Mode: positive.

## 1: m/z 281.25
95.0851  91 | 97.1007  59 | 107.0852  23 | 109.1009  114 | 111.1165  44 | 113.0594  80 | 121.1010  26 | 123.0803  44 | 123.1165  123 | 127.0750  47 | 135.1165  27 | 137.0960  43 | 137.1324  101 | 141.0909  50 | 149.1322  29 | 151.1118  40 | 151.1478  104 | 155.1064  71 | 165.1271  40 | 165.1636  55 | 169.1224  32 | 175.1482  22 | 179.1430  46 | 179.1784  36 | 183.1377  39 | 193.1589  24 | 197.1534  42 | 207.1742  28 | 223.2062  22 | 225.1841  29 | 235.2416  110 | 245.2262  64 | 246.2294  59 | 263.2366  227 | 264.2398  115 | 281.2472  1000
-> Unassigned. RT 19.7 min.

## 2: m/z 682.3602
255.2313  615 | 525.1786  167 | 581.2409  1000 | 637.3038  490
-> No annotation. RT 19.8 min.

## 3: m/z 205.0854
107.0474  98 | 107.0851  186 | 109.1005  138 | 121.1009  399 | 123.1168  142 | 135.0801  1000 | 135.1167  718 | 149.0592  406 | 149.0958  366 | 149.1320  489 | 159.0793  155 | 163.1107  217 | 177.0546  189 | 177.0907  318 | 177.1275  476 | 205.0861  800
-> Fragments with one fitting formula: 149.0958 C10H13O+, 135.0801 C9H11O+, 107.0851 C8H11+. RT 19.9 min.

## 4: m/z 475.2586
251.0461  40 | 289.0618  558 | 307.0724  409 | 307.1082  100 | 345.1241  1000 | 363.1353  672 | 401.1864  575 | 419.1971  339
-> Unassigned. RT 20.0 min.

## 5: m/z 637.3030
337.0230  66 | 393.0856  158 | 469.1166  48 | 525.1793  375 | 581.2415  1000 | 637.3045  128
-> Unknown. RT 20.1 min.

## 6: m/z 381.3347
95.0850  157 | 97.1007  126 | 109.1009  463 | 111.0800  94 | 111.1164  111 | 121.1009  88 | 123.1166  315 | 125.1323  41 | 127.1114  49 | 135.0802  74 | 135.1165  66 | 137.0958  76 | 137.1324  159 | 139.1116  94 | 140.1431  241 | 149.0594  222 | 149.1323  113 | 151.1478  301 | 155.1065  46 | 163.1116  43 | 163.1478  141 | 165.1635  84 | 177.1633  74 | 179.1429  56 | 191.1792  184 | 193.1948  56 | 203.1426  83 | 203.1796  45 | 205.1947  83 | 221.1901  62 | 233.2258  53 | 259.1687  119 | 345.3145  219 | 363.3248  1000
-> Fragments with one fitting formula: 151.1478 C11H19+, 140.1431 C9H18N+, 137.1324 C10H17+, 123.1166 C9H15+, 109.1009 C8H13+. RT 20.4 min.

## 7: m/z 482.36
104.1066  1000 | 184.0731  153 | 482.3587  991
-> Fragments with one fitting formula: 104.1066 C5H14NO+. RT 20.4 min.

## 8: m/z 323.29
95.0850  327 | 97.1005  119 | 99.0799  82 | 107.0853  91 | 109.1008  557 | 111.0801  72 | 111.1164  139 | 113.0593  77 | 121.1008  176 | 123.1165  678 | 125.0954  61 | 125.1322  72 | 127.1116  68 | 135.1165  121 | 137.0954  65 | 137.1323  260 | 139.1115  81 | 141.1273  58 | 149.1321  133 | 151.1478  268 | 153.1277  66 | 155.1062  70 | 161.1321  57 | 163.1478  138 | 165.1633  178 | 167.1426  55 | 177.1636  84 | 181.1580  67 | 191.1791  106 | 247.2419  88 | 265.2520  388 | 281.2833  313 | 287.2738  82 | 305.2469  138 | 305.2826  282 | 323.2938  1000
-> Fragments with one fitting formula: 123.1165 C9H15+, 121.1008 C9H13+, 111.1164 C8H15+, 109.1008 C8H13+, 95.0850 C7H11+. RT 20.5 min.

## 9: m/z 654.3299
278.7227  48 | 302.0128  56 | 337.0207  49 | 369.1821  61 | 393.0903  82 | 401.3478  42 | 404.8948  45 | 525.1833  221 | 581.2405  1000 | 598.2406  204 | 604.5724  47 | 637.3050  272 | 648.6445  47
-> No confident match or formula. RT 20.5 min.

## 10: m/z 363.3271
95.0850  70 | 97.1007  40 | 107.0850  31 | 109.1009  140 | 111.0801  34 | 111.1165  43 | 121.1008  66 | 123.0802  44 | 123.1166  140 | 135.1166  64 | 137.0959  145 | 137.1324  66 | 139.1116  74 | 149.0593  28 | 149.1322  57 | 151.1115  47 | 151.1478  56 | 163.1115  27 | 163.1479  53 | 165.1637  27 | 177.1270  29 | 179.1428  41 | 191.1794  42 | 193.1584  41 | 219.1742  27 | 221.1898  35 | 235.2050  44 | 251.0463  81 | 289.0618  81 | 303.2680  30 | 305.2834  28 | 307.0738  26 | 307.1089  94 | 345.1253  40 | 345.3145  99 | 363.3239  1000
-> Fragments with one fitting formula: 139.1116 C9H15O+, 137.0959 C9H13O+, 123.1166 C9H15+, 109.1009 C8H13+, 95.0850 C7H11+. RT 20.6 min.

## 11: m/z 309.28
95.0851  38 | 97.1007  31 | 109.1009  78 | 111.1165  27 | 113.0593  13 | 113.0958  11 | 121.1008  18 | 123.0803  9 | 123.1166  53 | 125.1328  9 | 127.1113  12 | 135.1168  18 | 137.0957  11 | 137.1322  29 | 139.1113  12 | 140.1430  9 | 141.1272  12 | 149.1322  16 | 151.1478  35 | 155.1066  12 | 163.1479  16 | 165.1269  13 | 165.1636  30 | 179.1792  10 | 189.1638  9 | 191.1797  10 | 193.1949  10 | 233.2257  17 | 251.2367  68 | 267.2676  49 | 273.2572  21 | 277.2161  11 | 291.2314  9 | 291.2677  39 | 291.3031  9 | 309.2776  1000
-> Fragments with one fitting formula: 151.1478 C11H19+, 123.1166 C9H15+, 109.1009 C8H13+, 97.1007 C7H13+, 95.0851 C7H11+. RT 20.7 min.

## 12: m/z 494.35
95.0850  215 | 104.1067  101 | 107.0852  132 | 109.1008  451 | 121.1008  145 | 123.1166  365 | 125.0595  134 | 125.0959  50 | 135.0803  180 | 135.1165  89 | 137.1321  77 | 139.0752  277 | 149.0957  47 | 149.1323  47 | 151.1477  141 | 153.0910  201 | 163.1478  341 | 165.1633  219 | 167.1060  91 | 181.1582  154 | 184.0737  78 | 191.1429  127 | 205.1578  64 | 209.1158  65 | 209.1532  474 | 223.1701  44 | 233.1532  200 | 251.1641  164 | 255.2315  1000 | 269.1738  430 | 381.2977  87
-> Fragments with one fitting formula: 165.1633 C12H21+, 163.1478 C12H19+, 123.1166 C9H15+, 109.1008 C8H13+, 95.0850 C7H11+. RT 20.8 min.

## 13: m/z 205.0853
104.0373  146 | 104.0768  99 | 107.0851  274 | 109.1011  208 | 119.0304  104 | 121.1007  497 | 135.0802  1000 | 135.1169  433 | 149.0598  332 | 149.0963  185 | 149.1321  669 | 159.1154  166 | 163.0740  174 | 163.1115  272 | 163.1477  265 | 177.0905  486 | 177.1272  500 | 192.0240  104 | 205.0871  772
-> Fragments with one fitting formula: 149.0963 C10H13O+, 135.0802 C9H11O+, 109.1011 C8H13+, 107.0851 C8H11+. RT 21.0 min.

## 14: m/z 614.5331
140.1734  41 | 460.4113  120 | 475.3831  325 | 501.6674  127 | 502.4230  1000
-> Unknown. RT 21.1 min.

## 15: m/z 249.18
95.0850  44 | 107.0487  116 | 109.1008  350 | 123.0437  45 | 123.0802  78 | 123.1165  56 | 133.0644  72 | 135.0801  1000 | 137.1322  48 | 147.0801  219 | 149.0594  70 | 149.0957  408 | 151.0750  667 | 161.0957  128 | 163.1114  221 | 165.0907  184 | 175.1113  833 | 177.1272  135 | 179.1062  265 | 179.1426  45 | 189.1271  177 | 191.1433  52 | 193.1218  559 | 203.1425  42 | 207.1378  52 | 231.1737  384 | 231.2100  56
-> Unassigned. RT 21.1 min.

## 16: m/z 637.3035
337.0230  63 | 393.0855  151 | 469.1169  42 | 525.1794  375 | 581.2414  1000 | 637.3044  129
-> No confident match or formula. RT 21.1 min.

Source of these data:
Organism: Homo sapiens
Mass spectrometer: LTQ Orbitrap Velos
Study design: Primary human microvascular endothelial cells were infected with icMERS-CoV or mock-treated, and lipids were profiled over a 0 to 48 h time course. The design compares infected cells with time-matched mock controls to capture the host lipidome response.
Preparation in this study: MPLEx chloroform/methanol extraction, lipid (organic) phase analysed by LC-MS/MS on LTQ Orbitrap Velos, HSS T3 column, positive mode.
Extract: MPLEx chloroform phase (lipids)
Material: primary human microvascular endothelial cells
Treatment: mock infection
Method: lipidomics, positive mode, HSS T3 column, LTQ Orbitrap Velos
Time: 24 h
Project: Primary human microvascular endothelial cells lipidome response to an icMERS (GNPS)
